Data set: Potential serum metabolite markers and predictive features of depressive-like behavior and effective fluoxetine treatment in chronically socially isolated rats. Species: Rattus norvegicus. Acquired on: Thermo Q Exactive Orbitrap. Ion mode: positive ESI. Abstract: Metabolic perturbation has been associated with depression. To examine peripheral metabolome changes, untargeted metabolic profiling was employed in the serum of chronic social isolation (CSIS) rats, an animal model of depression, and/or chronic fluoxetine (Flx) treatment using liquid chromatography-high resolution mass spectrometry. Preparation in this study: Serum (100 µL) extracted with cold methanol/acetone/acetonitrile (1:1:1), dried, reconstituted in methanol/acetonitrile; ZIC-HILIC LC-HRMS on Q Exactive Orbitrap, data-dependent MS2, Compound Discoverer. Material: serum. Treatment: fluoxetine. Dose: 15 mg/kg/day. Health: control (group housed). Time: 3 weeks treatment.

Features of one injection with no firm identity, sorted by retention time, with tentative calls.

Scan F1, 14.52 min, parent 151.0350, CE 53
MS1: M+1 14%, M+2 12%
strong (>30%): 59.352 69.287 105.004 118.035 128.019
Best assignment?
Reads as magnesium adduct ion (MgC5H7N2O2+). Estimated probability 0.52.

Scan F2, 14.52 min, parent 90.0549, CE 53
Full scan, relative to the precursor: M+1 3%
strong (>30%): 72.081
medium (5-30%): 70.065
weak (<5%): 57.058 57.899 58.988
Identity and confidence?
Best ion formula, uncertain: C3H8NO2+. Some main peaks are unassigned, so the spectrum may be mixed.

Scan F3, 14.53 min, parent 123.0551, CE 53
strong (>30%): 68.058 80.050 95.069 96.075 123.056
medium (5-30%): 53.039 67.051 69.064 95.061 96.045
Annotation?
Ion formula C6H7N2O+; adduct and structure open. The spectrum may be mixed.

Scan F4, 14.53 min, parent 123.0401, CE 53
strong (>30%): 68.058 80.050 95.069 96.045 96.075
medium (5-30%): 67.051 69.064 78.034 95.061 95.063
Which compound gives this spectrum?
No confident formula. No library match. The spectrum may be mixed.

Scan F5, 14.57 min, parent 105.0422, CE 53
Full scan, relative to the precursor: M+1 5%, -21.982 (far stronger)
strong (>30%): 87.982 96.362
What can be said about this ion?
Best ion formula, uncertain: C4H6N2Na+. Another ion of the same compound would help confirm this. Some main peaks are unassigned, so the spectrum may be mixed.

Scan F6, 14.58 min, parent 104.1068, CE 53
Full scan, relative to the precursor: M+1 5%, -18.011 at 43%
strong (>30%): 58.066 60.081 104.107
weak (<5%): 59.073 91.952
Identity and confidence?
Tentatively Choline, C[N+](C)(C)CCO (C5H14NO, [M]+). Estimated probability 0.59.
Possible structures for C5H14NO [M]+ (probability): Choline, C[N+](C)(C)CCO (59%); not listed (41%)
Peak formulas, by exact mass: 104.107 C5H14NO+ (precursor); 60.081 C3H10N+; 58.066 C3H8N+

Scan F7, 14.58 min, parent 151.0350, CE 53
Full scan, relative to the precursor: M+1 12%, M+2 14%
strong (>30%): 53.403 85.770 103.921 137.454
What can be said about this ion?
Reads as magnesium adduct ion (MgC5H7N2O2+). This scan alone may not settle the call. Estimated probability 0.79.

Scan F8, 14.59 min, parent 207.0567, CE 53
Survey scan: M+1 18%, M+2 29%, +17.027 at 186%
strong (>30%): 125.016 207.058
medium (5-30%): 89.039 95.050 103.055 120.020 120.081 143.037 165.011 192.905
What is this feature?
Precursor loses C3H6 to 165.011. Tentative formulas, best first: C12H12ClO+, score 0.93. Under C12H12ClO+: main product ions: 165.011 C9H6ClO+, 125.016 C7H6Cl+, 103.055 C8H7+, 95.050 C6H7O+, 89.039 C7H5+. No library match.
